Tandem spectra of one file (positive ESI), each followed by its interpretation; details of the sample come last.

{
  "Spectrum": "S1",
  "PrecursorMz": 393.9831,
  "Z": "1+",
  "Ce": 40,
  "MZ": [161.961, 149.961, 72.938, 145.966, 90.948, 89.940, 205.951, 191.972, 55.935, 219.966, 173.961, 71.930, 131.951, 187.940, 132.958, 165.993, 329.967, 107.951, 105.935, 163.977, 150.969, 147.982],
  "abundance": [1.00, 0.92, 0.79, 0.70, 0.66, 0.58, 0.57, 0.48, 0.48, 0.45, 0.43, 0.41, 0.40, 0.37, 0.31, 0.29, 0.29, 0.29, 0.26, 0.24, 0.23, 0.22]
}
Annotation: Reads as inorganic or metal-containing ion. Observed at 134 s.

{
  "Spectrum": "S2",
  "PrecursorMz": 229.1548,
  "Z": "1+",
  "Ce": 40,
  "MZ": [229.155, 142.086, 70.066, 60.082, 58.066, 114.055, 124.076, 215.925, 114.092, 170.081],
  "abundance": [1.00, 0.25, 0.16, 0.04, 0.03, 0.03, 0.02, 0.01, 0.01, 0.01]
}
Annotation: Likely Tmap, CC(C(=O)N1CCCC1C(=O)[O-])[N+](C)(C)C (C11H21N2O3, [M]+). Observed at 136 s.
Assigned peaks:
- 58.066 = C3H8N+ (C8H13NO3 lost)
- 60.082 = C3H10N+ protonated trimethylamine
- 70.066 = C4H8N+ pyrrolinium (proline/pyrrolidine immonium)
- 114.055 = C5H8NO2+ (C6H13NO lost)
- 114.092 = C6H12NO+ (C5H9NO2 lost)
- 124.076 = C7H10NO+ (C4H11NO2 lost)
- 142.086 = C7H12NO2+ (C4H9NO lost)
- 170.081 = C8H12NO3+ (C3H9N lost)
- 229.155 = precursor
Possible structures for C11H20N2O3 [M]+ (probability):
- Tmap, CC(C(=O)N1CCCC1C(=O)[O-])[N+](C)(C)C 70%
- other 30%

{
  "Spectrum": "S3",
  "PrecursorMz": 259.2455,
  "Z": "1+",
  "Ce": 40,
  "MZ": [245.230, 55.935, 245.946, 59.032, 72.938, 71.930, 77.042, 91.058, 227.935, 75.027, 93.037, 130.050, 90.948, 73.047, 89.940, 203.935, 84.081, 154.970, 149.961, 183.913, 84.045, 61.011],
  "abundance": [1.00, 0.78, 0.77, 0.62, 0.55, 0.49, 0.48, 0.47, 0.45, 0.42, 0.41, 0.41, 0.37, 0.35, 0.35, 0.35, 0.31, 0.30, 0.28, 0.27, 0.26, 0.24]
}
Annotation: Not annotated. The spectrum may be mixed. Observed at 136 s.

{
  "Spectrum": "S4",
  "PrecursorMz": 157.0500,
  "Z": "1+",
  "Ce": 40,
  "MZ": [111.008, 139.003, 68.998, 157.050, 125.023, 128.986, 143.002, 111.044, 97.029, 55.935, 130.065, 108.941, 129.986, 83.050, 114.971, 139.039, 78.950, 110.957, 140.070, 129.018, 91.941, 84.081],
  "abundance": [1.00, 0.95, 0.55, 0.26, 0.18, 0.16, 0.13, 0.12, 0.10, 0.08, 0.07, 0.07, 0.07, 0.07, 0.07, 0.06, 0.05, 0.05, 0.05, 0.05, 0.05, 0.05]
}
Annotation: Likely formula C7H8O4 ([M+H]+, ion C7H9O4+). The spectrum may be mixed. Observed at 136 s.
Assigned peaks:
- 68.998 = C3HO2+ (C4H8O2 lost)
- 83.050 = C5H7O+ (C2H2O3 lost)
- 97.029 = C5H5O2+ (C2H4O2 lost)
- 111.008 = C5H3O3+ (C2H6O lost)
- 111.044 = C6H7O2+ (CH2O2 lost)
- 125.023 = C6H5O3+ (CH4O lost)
- 129.018 = C5H5O4+ (C2H4 lost)
- 139.039 = C7H7O3+ (H2O lost)
- 157.050 = precursor

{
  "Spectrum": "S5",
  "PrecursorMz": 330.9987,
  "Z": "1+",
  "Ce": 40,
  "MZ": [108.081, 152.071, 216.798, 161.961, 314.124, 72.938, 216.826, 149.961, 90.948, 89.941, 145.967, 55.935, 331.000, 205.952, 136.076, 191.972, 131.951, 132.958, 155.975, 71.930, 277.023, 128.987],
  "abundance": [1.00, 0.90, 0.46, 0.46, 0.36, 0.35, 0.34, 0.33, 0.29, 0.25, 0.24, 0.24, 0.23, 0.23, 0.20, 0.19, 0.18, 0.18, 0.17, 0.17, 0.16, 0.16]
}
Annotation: Probably not a sample metabolite as such: iron adduct ion, FeC10H13NO8+. Observed at 136 s.

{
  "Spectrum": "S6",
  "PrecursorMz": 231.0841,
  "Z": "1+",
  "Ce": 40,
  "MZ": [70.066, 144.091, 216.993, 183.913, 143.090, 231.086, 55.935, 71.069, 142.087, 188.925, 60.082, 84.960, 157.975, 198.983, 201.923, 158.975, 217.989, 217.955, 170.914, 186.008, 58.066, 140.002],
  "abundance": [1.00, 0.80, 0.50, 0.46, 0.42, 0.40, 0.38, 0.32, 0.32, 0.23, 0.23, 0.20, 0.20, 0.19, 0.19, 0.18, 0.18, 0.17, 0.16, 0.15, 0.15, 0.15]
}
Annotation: Small ions: 70.066 C4H8N+, 60.082 C3H10N+. Possible markers: 70.066 (proline immonium). The spectrum may be mixed. Observed at 137 s.

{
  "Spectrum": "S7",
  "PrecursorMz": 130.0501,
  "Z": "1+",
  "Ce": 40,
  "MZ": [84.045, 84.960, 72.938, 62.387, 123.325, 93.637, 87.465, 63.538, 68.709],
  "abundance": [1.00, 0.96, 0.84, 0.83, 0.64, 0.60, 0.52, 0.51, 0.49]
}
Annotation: Ion formula C5H8NO3+; adduct and structure open. Some main peaks are unassigned, so the spectrum may be mixed. Observed at 135 s.

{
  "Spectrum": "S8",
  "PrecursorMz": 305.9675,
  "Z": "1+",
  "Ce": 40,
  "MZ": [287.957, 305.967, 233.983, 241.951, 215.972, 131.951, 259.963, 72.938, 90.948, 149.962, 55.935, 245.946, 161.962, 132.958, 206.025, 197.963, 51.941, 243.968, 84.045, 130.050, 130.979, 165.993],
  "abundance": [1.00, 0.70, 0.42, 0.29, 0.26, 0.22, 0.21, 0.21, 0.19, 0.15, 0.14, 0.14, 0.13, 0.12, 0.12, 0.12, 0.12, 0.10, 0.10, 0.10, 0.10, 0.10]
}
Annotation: Reads as inorganic or metal-containing ion. Observed at 134 s.

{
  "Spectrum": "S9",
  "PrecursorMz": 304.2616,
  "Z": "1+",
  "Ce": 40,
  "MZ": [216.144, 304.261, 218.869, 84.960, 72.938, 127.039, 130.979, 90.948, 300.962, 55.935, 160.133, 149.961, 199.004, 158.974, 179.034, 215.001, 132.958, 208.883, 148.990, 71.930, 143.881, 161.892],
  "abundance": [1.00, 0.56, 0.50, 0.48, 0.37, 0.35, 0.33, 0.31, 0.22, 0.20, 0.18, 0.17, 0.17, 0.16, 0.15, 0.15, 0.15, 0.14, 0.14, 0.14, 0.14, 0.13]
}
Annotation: Best ion formula, uncertain: C18H35NNaO+. Another ion of the same compound would help confirm this. Some main peaks are unassigned, so the spectrum may be mixed. The spectrum may be mixed. Observed at 135 s.

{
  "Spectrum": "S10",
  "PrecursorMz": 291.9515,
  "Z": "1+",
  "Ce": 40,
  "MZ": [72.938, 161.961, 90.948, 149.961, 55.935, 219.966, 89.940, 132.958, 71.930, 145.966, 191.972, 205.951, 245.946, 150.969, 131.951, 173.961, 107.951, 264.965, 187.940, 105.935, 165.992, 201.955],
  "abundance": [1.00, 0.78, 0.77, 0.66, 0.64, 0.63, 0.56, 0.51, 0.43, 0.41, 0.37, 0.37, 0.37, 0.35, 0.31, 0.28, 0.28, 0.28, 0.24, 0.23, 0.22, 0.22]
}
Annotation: Reads as inorganic or metal-containing ion. Observed at 137 s.

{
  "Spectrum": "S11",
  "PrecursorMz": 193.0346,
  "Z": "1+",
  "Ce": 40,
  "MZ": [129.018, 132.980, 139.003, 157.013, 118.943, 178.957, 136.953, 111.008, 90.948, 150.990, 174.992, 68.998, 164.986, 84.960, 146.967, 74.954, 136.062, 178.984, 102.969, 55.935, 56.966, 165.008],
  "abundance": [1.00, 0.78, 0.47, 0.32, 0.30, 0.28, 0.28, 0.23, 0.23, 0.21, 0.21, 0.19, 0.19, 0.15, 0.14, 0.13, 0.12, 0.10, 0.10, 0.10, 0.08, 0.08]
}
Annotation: Likely formula C6H8O7 ([M+H]+, ion C6H9O7+). Some main peaks are unassigned, so the spectrum may be mixed. The spectrum may be mixed. Observed at 136 s.

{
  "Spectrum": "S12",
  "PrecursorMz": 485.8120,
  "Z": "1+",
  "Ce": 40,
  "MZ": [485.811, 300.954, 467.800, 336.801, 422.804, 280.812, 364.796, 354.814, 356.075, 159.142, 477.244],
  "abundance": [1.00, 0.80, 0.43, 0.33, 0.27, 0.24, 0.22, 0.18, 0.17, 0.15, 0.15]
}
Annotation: Reads as inorganic or metal-containing ion. Observed at 138 s.

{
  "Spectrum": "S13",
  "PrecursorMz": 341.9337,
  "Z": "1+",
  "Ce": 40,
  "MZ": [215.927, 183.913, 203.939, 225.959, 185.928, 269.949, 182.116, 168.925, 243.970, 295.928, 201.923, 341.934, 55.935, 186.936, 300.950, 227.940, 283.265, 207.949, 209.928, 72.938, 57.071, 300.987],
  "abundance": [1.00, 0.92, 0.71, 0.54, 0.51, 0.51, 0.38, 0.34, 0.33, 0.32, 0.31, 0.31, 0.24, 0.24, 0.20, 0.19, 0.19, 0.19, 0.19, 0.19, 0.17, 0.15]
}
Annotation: Reads as inorganic or metal-containing ion. Observed at 137 s.

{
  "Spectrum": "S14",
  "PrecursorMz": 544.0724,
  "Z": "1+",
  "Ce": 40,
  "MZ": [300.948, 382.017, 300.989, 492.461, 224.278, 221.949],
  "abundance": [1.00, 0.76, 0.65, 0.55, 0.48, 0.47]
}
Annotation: Reads as inorganic or metal-containing ion. A better scan would help confirm this. Observed at 134 s.

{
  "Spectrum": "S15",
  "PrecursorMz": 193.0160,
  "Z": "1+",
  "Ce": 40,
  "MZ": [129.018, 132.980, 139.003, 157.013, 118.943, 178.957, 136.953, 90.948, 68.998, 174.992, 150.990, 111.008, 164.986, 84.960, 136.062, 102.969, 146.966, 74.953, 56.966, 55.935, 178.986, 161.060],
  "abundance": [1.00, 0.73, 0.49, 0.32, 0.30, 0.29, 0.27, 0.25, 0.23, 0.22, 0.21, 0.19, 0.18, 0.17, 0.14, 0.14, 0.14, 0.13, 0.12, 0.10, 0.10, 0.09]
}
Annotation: Reads as inorganic or metal-containing ion. A better scan would help confirm this. The spectrum may be mixed. Observed at 136 s.

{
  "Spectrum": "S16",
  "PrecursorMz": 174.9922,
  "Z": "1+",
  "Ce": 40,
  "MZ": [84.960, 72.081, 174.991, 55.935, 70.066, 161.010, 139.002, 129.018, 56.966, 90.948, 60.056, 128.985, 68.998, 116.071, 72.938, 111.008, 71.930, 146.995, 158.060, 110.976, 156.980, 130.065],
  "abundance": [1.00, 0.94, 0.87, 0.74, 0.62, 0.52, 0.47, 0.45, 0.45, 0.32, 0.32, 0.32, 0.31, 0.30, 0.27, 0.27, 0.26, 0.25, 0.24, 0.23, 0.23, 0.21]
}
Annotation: Reads as inorganic or metal-containing ion. A better scan would help confirm this. The spectrum may be mixed. Observed at 138 s.

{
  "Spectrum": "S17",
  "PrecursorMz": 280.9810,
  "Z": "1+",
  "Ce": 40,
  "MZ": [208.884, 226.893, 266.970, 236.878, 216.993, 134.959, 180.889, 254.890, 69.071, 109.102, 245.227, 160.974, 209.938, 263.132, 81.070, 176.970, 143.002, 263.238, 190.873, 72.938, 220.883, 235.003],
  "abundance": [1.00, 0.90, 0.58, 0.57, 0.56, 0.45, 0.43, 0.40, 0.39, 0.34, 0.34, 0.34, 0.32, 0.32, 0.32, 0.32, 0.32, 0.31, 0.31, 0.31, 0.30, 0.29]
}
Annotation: Reads as inorganic or metal-containing ion. The spectrum may be mixed. Observed at 135 s.

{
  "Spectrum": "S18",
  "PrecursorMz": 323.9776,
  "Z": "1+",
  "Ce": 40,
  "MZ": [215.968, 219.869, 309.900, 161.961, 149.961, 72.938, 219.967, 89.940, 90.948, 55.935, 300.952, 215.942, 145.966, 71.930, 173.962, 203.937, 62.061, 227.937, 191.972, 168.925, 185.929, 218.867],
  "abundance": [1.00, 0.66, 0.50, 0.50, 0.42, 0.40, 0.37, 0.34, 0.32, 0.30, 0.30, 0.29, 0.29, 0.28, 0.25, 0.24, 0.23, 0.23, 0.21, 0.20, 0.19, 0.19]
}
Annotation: Reads as inorganic or metal-containing ion. Observed at 134 s.

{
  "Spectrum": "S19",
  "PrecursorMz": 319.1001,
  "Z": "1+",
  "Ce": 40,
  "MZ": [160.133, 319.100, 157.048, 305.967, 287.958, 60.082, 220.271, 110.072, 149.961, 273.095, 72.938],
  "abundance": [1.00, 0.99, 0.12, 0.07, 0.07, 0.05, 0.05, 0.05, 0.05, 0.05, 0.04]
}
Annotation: Best ion formula, uncertain: C11H20NaO9+. The call may need more than this one scan. Observed at 134 s.

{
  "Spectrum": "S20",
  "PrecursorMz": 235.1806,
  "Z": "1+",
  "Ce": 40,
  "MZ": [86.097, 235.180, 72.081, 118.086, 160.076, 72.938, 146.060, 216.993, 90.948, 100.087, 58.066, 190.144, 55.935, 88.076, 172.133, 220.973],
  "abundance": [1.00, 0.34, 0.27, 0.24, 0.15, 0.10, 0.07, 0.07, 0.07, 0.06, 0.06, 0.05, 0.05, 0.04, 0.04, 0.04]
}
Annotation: Likely formula C14H22N2O ([M+H]+, ion C14H23N2O+). Likely class: Carboxylic acids and derivatives. The spectrum may be mixed. Observed at 137 s.
Assigned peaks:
- 58.066 = C3H8N+ (C11H15NO lost)
- 72.081 = C4H10N+ (C10H13NO lost)
- 86.097 = C5H12N+ (C9H11NO lost)
- 88.076 = C4H10NO+ (C10H13N lost)
- 235.180 = precursor

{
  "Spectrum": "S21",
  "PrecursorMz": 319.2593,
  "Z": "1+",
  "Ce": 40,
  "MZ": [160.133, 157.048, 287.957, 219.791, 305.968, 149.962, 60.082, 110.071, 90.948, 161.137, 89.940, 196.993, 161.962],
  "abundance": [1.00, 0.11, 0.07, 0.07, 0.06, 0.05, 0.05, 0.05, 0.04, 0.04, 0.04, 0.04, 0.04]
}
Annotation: Best ion formula, uncertain: C16H35N2O4+. The spectrum may be mixed. Observed at 134 s.
Assigned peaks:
- 60.082 = C3H10N+
- 160.133 = C8H18NO2+ (C8H17NO2 lost)

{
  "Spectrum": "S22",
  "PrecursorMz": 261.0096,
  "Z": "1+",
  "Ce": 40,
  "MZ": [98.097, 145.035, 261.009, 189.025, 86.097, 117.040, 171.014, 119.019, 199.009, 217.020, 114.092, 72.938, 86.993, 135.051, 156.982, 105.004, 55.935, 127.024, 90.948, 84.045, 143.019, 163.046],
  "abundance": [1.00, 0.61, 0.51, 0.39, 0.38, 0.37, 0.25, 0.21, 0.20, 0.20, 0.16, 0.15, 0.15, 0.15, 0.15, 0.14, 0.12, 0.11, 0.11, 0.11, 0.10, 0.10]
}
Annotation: No annotation. The spectrum may be mixed. Observed at 135 s.

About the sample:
Organism or sample type: Triticum aestivum
Instrument: Thermo Q Exactive HF-X Orbitrap
Method: positive polarity, C18
Material: grain
Strain: Zhoumai 22
Extract: 80% methanol
Run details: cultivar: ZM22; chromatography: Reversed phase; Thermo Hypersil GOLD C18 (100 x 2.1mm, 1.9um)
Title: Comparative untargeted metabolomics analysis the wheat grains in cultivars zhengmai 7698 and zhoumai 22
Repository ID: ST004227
